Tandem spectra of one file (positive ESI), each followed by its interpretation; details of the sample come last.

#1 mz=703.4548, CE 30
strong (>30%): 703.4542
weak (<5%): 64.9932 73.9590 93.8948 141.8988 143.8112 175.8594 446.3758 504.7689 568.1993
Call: Ion formula probably C42H64NaO7+. This ion alone may not settle the call.

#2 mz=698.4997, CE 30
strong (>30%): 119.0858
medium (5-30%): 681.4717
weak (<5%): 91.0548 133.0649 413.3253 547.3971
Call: Ion C42H68NO7+, likely [M+NH4]+ of C42H64O7; structure open. Estimated probability 0.70.
Ranked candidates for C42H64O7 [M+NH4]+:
  CCCCCCCCCCCCCCCCCC(=O)OCC(O)C1OC(c2ccc(C)c(C)c2)OC2COC(c3ccc(C)c(C)c3)OC21 (0.33)
  not listed (0.67)
Annotated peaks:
  m/z 119.0858 C9H11+

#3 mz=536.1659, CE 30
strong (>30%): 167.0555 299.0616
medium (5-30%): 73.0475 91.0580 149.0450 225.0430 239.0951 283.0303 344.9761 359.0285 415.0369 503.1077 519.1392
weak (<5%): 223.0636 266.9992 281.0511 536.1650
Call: Reads as siloxane background ion. Estimated probability 0.95.

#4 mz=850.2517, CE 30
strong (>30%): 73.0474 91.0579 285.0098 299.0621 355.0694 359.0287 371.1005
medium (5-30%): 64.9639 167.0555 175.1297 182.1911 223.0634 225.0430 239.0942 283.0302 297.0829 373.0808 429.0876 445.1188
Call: Reads as siloxane background ion. Estimated probability 0.95.
